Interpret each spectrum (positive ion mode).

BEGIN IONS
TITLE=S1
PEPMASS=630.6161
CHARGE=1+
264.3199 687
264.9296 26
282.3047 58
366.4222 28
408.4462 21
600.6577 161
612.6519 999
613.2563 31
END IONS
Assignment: Ion formula probably C42H80NO2+. This ion alone may not settle the call. Some main peaks are unassigned, so the spectrum may be mixed. RT = 24.3 min

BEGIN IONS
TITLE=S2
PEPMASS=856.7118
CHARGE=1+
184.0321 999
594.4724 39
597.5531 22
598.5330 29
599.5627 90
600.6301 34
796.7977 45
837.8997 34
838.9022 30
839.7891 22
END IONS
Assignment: Ion formula probably C50H99NO7P+. A better scan would help confirm this. RT = 24.9 min

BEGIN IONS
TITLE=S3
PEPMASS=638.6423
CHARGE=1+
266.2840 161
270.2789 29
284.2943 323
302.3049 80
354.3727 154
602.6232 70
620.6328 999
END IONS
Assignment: Probably Cer 41:0;O2, C41H83NO3, as [M+H]+. RT = 25.2 min.
Peak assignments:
620.6328 = C41H82NO2+ (loss of H2O)
602.6232 = C41H80NO+ (loss of 2 H2O)
354.3727 = C23H48NO+
302.3049 = C18H40NO2+
284.2943 = C18H38NO+
266.2840 = C18H36N+

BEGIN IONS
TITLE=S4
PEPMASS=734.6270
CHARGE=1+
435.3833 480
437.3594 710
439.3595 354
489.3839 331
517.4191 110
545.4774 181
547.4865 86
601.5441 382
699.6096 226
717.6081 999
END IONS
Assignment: The ion is C45H84NO6+. RT = 24.8 min

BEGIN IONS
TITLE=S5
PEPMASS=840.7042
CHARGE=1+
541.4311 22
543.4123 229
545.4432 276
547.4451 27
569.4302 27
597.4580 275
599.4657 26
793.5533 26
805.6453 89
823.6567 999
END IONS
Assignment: Ion formula probably C53H94NO6+. A better scan would help confirm this. Some main peaks are unassigned, so the spectrum may be mixed. RT = 25.7 min

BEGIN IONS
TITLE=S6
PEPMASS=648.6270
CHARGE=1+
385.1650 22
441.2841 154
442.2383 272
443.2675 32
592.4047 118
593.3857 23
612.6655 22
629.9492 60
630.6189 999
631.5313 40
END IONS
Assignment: Ion formula probably C42H82NO3+. Likely class: Sphingolipids. RT = 24.6 min.
Peak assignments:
630.6189 = C42H80NO2+ (loss of H2O)

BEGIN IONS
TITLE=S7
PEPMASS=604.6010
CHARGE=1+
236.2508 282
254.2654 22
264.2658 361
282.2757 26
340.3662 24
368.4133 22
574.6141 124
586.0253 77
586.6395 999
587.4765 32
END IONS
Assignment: Ion formula probably C40H78NO2+. Some main peaks are unassigned, so the spectrum may be mixed. RT = 24.6 min

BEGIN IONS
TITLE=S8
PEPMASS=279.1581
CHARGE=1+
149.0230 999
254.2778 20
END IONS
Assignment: Likely formula C16H22O4 ([M+H]+, ion C16H23O4+). Likely class: Benzene and substituted derivatives. RT = 24.7 min.
Peak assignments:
149.0230 = C8H5O3+
Ranked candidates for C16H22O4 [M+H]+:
Dibutyl phthalate, CCCCOC(=O)c1ccccc1C(=O)OCCCC, p=27%
Diisobutyl phthalate, CC(C)COC(=O)c1ccccc1C(=O)OCC(C)C, p=7%
Octyl hydrogen phthalate, CCCCCCCCOC(=O)c1ccccc1C(=O)O, p=6%
none of these, p=60%

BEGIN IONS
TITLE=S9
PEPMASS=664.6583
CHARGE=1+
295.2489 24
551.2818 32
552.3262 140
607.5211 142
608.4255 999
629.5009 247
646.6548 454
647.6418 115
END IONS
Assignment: Ion formula probably C43H86NO3+. Some main peaks are unassigned, so the spectrum may be mixed. RT = 25.6 min

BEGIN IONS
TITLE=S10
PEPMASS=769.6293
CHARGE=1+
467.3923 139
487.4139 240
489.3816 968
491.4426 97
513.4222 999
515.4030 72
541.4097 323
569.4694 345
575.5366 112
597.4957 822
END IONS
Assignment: The ion is C47H86NaO6+. A better scan would help confirm this. RT = 26.0 min

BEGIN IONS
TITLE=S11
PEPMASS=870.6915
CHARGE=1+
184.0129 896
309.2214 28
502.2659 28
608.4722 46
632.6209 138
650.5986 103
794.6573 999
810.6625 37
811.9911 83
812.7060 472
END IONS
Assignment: Ion formula probably C50H97NO8P+. A better scan would help confirm this. RT = 24.3 min

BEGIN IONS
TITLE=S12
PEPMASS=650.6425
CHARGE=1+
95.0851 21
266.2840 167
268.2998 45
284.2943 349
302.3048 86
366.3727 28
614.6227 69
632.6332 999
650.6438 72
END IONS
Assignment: A weak lead: Cer 42:1;O2, C42H83NO3, [M+H]+. RT = 24.7 min.
Peak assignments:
650.6438 = precursor
632.6332 = C42H82NO2+ (loss of H2O)
614.6227 = C42H80NO+ (loss of 2 H2O)
302.3048 = C18H40NO2+
284.2943 = C18H38NO+
268.2998 = C18H38N+
266.2840 = C18H36N+

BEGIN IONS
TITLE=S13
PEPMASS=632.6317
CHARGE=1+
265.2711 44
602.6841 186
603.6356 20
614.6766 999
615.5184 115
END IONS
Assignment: The ion is C42H82NO2+. A better scan would help confirm this. Some main peaks are unassigned, so the spectrum may be mixed. RT = 25.2 min

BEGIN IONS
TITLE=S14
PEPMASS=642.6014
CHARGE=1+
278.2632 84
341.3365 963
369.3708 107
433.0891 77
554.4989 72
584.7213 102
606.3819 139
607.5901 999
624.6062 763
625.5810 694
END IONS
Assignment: Probably Cer 39:0;O4, C39H79NO5, as [M+H]+. RT = 25.0 min

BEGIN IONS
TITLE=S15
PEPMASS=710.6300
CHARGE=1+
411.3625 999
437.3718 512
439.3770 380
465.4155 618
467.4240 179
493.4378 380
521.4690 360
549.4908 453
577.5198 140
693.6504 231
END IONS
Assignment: Ion formula probably C43H84NO6+. A better scan would help confirm this. RT = 25.3 min

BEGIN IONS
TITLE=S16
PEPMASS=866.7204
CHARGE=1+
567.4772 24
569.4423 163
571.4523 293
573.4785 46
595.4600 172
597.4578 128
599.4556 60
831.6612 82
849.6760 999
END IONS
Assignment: The ion is C55H96NO6+. A better scan would help confirm this. RT = 25.8 min

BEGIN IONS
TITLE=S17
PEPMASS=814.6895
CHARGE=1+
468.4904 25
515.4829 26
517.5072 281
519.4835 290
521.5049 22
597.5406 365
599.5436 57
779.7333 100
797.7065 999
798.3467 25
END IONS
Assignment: Ion formula probably C51H92NO6+. A better scan would help confirm this. Some main peaks are unassigned, so the spectrum may be mixed. RT = 25.6 min

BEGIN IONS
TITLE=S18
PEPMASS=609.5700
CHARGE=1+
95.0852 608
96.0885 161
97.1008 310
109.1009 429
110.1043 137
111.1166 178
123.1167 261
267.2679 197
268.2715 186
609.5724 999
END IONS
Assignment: Small ions: 123.1167 C9H15+, 111.1166 C8H15+, 109.1009 C8H13+, 97.1008 C7H13+, 95.0852 C7H11+. Candidate ion formulas, none certain: C41H73N2O+ (score 0.34, explains 63%). RT = 25.0 min

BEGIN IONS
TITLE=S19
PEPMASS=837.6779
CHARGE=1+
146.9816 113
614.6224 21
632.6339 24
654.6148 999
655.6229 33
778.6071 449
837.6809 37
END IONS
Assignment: Probably SM 42:1;O2, C47H95N2O6P, as [M+Na]+. RT = 24.1 min.
Peak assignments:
837.6809 = precursor
778.6071 = C44H86NNaO6P+ (loss of C3H9N)
146.9816 = C2H5NaO4P+

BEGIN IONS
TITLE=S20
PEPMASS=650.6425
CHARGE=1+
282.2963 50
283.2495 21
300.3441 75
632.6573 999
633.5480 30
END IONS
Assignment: Ion formula probably C42H84NO3+. Some main peaks are unassigned, so the spectrum may be mixed. RT = 25.4 min

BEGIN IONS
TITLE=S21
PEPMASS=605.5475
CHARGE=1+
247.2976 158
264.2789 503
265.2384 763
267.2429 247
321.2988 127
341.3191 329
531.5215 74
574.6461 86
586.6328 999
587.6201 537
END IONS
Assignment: The ion is C39H73O4+. A better scan would help confirm this. Some main peaks are unassigned, so the spectrum may be mixed. RT = 24.2 min

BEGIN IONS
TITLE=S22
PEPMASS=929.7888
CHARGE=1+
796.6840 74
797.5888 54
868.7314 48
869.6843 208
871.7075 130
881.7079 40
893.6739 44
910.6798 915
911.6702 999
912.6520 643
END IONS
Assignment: Ion formula probably C57H105N2O7+. This ion alone may not settle the call. RT = 25.3 min

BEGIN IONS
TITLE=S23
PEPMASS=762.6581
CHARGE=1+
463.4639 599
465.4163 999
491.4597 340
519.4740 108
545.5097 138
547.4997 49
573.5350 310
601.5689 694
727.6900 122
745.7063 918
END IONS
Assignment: Ion formula probably C47H88NO6+. RT = 25.4 min

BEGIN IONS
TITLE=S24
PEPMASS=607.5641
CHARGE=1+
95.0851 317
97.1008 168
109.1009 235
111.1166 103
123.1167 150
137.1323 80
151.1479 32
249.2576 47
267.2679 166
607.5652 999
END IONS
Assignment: The ion is C39H75O4+. Likely class: Glycerolipids. RT = 24.9 min.
Peak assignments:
607.5652 = precursor
267.2679 = C18H35O+
249.2576 = C18H33+
151.1479 = C11H19+
137.1323 = C10H17+
123.1167 = C9H15+
111.1166 = C8H15+
109.1009 = C8H13+
97.1008 = C7H13+
95.0851 = C7H11+

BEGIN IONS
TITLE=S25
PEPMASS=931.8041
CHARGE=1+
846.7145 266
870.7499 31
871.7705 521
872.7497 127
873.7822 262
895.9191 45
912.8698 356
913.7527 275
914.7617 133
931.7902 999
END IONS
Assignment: Ion formula probably C57H107N2O7+. This ion alone may not settle the call. RT = 25.8 min

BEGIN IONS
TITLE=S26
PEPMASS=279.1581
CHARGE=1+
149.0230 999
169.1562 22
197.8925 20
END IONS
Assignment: Likely formula C16H22O4 ([M+H]+, ion C16H23O4+). Likely class: Benzene and substituted derivatives. RT = 25.4 min.
Peak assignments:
149.0230 = C8H5O3+
Ranked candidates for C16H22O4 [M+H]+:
Dibutyl phthalate, CCCCOC(=O)c1ccccc1C(=O)OCCCC, p=27%
Diisobutyl phthalate, CC(C)COC(=O)c1ccccc1C(=O)OCC(C)C, p=7%
Octyl hydrogen phthalate, CCCCCCCCOC(=O)c1ccccc1C(=O)O, p=7%
none of these, p=59%

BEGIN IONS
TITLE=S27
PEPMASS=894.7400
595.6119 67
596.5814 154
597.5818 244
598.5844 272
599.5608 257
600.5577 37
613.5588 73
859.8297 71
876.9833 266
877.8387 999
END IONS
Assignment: Ion formula probably C57H98NO6+. The selected precursor is its M+2 isotope peak. RT = 25.9 min

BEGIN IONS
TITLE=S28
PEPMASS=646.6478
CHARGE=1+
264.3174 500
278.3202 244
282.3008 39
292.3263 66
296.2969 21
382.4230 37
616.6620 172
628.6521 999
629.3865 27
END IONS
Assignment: Ion formula probably C43H84NO2+. A better scan would help confirm this. Some main peaks are unassigned, so the spectrum may be mixed. RT = 25.6 min

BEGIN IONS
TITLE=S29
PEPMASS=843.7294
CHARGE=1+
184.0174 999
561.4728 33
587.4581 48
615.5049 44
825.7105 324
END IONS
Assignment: The ion is C49H100N2O6P+. A better scan would help confirm this. RT = 25.0 min

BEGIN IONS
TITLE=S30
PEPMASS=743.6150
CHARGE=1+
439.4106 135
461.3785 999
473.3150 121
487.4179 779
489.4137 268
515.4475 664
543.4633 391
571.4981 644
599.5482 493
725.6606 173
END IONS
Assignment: Ion formula probably C45H84NaO6+. A better scan would help confirm this. RT = 25.9 min

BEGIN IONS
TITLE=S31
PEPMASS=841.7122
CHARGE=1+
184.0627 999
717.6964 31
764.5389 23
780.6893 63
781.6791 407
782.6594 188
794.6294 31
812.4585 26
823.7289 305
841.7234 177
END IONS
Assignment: Probably SM 44:2;O2, C49H97N2O6P, as [M+H]+. A better scan would help confirm this. RT = 24.3 min.
Peak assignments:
841.7234 = precursor
781.6791 = C48H94O5P+ (loss of CH4N2O)
184.0627 = C11H8N2O+•

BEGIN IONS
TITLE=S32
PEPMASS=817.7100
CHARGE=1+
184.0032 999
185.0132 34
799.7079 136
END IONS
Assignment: Ion formula probably C47H98N2O6P+. A better scan would help confirm this. RT = 24.5 min

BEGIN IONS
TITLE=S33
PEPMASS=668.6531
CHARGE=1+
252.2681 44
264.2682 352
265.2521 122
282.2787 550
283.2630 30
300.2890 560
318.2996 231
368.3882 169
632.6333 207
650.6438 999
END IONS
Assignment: Probably Cer 42:0;O3, C42H85NO4, as [M+H]+. RT = 24.8 min.
Peak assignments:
650.6438 = C42H84NO3+ (loss of H2O)
632.6333 = C42H82NO2+ (loss of 2 H2O)
368.3882 = C24H50NO+
318.2996 = C18H40NO3+
300.2890 = C18H38NO2+
282.2787 = C18H36NO+
265.2521 = C18H33O+
264.2682 = C18H34N+
252.2681 = C17H34N+

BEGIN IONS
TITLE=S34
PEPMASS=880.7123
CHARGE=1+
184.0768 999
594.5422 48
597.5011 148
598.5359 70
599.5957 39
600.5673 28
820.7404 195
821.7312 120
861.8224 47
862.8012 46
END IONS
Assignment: Ion formula probably C52H99NO7P+. RT = 24.7 min

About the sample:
Species: Homo sapiens
Acquired on: LTQ Velos ETD
Study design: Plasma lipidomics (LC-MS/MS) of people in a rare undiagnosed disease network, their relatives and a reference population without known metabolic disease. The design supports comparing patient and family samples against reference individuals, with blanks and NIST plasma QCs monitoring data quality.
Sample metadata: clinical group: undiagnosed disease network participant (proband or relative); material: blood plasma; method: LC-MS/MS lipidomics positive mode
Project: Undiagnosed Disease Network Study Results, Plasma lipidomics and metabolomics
